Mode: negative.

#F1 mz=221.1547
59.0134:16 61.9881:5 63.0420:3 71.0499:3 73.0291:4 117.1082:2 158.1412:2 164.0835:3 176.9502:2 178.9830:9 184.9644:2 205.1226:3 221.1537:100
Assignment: The ion is C14H21O2-. Class: Benzene and substituted derivatives. This scan alone may not settle the call. Confidence 0.98. Observed at 0.7 min. CE 35.
Peaks:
- 221.1537 = C14H21O2- (precursor)
- 205.1226 = C13H17O2- (loss of CH4)
- 164.0835 = C10H12O2-•
- 73.0291 = C3H5O2- (loss of C11H16)
- 71.0499 = C4H7O- (loss of C10H14O)
- 59.0134 = C2H3O2- (loss of C12H18)

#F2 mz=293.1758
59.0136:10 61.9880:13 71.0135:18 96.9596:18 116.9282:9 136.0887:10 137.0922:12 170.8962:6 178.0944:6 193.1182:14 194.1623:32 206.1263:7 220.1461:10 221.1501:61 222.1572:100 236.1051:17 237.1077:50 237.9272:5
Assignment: Tentative composition C17H25O4-. Much of the strong signal is not assigned to this ion. Observed at 0.7 min. CE 35.

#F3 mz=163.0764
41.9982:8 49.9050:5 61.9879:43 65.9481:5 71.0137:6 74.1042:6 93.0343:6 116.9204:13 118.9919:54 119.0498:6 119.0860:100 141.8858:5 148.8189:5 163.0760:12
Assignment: The ion is C10H11O2-. Observed at 0.7 min. CE 35.

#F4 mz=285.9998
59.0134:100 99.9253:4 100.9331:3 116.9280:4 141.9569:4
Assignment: Formula candidates: C5H10N3O7P2- 0.09. Low-mass fragments fit 59.0134 C2H3O2-. Observed at 0.7 min. CE 35.

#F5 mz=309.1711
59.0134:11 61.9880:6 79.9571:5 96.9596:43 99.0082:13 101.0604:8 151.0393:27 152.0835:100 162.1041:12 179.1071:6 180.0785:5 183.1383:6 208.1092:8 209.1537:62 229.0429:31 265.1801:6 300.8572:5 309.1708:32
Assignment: Likely formula C17H26O5 ([M-H]-, ion C17H25O5-). Confidence 0.73. Observed at 0.7 min. CE 35.
Peaks:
- 309.1708 = C17H25O5- (precursor)
- 265.1801 = C16H25O3- (loss of CO2)
- 209.1537 = C13H21O2- (loss of C4H4O3)
- 183.1383 = C11H19O2- (loss of C6H6O3)
- 179.1071 = C11H15O2- (loss of C6H10O3)
- 162.1041 = C11H14O-•
- 152.0835 = C9H12O2-•
- 151.0393 = C8H7O3- (loss of C9H18O2)
- 101.0604 = C5H9O2-
- 99.0082 = C4H3O3-
- 59.0134 = C2H3O2-

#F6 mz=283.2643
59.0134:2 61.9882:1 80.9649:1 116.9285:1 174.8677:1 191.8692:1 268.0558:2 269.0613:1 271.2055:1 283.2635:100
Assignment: Tentative composition C18H35O2-. Observed at 0.7 min. CE 35.

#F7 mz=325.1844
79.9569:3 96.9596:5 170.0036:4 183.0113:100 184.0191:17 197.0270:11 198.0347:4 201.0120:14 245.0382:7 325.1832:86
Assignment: Tentatively 4-dodecan-6-ylbenzenesulfonic acid, CCCCCCC(CCCCC)c1ccc(S(=O)(=O)O)cc1 or a related isomer (C18H30O3S, [M-H]-). Class: Benzene and substituted derivatives. Confidence 0.52. Observed at 0.8 min. CE 35.
Possible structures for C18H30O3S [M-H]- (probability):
- 30% 4-dodecan-3-ylbenzenesulfonic acid, CCCCCCCCCC(CC)c1ccc(S(=O)(=O)O)cc1
- 9% 4-dodecan-2-ylbenzenesulfonic acid, CCCCCCCCCCC(C)c1ccc(S(=O)(=O)O)cc1
- 3% 4-dodecan-6-ylbenzenesulfonic acid, CCCCCCC(CCCCC)c1ccc(S(=O)(=O)O)cc1
- 3% 4-(4,6,8-trimethylnonan-3-yl)benzenesulfonic acid, CCC(c1ccc(S(=O)(=O)O)cc1)C(C)CC(C)CC(C)C
- 55% not listed
Peaks:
- 325.1832 = C18H29O3S- (precursor)
- 197.0270 = C9H9O3S- (loss of C9H20)
- 184.0191 = C8H8O3S-•
- 183.0113 = C8H7O3S- (loss of C10H22)

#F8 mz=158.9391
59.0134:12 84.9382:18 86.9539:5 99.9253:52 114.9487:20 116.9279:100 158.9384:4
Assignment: Likely inorganic or metal-containing ion. Confidence 0.80. Observed at 0.8 min. CE 35.

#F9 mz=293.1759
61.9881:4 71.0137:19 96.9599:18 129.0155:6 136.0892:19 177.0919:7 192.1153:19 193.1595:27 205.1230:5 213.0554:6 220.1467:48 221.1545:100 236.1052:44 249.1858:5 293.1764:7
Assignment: Likely CC(C)(C)C1=CC(O)(CCC(=O)O)C=C(C(C)(C)C)C1=O or a close isomer (C17H26O4, [M-H]-). Class: Prenol lipids. Confidence 0.83. Observed at 0.8 min. CE 35.
Possible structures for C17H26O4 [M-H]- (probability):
- 48% CC(C)(C)C1=CC(O)(CCC(=O)O)C=C(C(C)(C)C)C1=O
- 52% not listed
Peaks:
- 293.1764 = C17H25O4- (precursor)
- 236.1052 = C13H16O4-•
- 221.1545 = C14H21O2- (loss of C3H4O2)
- 220.1467 = C14H20O2-•
- 205.1230 = C13H17O2- (loss of C4H8O2)
- 193.1595 = C13H21O- (loss of C4H4O3)
- 192.1153 = C12H16O2-•
- 177.0919 = C11H13O2- (loss of C6H12O2)
- 136.0892 = C9H12O-•
- 71.0137 = C3H3O2-

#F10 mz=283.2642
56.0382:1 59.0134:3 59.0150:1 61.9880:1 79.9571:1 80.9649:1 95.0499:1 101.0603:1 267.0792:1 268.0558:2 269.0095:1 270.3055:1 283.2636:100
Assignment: The ion is C18H35O2-. Observed at 0.8 min. CE 35.

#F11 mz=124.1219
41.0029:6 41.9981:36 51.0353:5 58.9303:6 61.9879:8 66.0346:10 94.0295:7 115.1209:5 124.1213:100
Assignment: Unassigned. Observed at 0.7 min. CE 35.

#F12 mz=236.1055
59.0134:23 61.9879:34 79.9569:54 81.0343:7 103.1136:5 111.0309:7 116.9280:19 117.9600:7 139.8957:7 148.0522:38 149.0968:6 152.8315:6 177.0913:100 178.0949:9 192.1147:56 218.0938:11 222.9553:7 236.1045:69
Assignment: Precursor loses H2O to 218.0938, CO2 to 192.1147. Low-mass fragments fit 81.0343 C5H5O-, 59.0134 C2H3O2-. Observed at 0.7 min. CE 35.

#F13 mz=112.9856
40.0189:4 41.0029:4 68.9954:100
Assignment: Tentatively Trifluoroacetic acid, O=C(O)C(F)(F)F or a related isomer (C2HF3O2, [M-H]-). Class: Carboxylic acids and derivatives. Confidence 0.52. Observed at 0.7 min. CE 35.
Possible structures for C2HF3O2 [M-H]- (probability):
- 49% Trifluoroacetic acid, O=C(O)C(F)(F)F
- 51% not listed
Peaks:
- 68.9954 = CF3- (loss of CO2)

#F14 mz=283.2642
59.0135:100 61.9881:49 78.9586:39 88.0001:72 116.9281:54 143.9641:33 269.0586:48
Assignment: The ion is C18H35O2-. Much of the strong signal is not assigned to this ion. Observed at 0.7 min. CE 35.

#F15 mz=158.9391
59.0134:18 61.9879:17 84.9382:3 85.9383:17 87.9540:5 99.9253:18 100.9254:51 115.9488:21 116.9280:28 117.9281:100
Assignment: Likely inorganic or metal-containing ion. Confidence 0.80. Observed at 0.7 min. CE 35.

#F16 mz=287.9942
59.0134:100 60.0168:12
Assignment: Formula candidates: C8H8N3O5P2- 0.12. Low-mass fragments fit 59.0134 C2H3O2-. Observed at 0.7 min. CE 35.

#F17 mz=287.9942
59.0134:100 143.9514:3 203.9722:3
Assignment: Formula candidates: C8H8N3O5P2- 0.48. Low-mass fragments fit 59.0134 C2H3O2-. Observed at 0.7 min. CE 35.

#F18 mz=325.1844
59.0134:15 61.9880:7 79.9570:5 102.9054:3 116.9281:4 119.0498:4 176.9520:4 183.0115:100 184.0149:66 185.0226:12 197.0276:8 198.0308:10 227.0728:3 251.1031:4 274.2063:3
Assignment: Likely formula C18H30O3S ([M-H]-, ion C18H29O3S-). Class: Benzene and substituted derivatives. This scan alone may not settle the call. Confidence 0.92. Observed at 0.7 min. CE 35.
Possible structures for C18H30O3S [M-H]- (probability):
- 7% 4-dodecan-3-ylbenzenesulfonic acid, CCCCCCCCCC(CC)c1ccc(S(=O)(=O)O)cc1
- 6% Dodecylbenzenesulfonic acid, CCCCCCCCCCCCc1ccc(S(=O)(=O)O)cc1
- 5% 4-dodecan-2-ylbenzenesulfonic acid, CCCCCCCCCCC(C)c1ccc(S(=O)(=O)O)cc1
- 82% not listed
Peaks:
- 197.0276 = C9H9O3S- (loss of C9H20)
- 183.0115 = C8H7O3S- (loss of C10H22)
- 59.0134 = C2H3O2-

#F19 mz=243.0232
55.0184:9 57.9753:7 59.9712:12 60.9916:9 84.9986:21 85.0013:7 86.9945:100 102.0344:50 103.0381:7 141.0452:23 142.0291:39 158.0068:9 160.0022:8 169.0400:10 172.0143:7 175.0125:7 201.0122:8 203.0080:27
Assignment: Tentative composition C12H7N2O2S-. This scan alone may not settle the call. Observed at 0.8 min. CE 35.

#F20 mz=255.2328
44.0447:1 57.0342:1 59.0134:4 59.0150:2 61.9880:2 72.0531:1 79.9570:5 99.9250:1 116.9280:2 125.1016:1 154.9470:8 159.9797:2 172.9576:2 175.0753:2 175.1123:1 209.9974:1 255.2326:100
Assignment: The ion is C16H31O2-. Observed at 0.8 min. CE 35.

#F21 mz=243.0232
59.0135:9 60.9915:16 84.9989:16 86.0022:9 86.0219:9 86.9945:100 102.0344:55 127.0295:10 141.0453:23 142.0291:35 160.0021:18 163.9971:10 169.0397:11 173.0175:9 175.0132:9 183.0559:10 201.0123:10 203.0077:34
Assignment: Tentative composition C12H7N2O2S-. This scan alone may not settle the call. Much of the strong signal is not assigned to this ion. Observed at 0.8 min. CE 35.

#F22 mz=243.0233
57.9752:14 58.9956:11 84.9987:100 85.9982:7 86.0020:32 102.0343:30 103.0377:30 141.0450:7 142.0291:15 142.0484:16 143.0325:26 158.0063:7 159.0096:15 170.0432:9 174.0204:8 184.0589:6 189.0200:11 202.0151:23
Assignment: Tentative composition C12H7N2O2S-. This scan alone may not settle the call. Observed at 0.8 min. CE 35.

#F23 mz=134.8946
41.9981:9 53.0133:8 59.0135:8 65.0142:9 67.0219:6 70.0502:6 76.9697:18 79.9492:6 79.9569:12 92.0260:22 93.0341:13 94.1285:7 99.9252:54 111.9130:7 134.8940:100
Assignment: No annotation. Observed at 0.7 min. CE 35.

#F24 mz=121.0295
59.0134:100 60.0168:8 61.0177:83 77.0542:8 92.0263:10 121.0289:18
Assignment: Likely formula C7H6O2 ([M-H]-, ion C7H5O2-). Observed at 0.7 min. CE 35.

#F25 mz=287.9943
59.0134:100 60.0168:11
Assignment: Formula candidates: C8H8N3O5P2- 0.42. Low-mass fragments fit 59.0134 C2H3O2-. Observed at 0.8 min. CE 35.

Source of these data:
Organism: Homo sapiens
Instrument: Thermo Orbitrap Fusion Lumos Tribrid
Sample: material: bone marrow serum; time: day 28 after CAR T infusion; clinical group: leukemia, long-term responder to CD19 CAR T therapy; treatment: CD19 CAR T cell therapy; method: HILIC negative; sample source: Bone marrow serum
Data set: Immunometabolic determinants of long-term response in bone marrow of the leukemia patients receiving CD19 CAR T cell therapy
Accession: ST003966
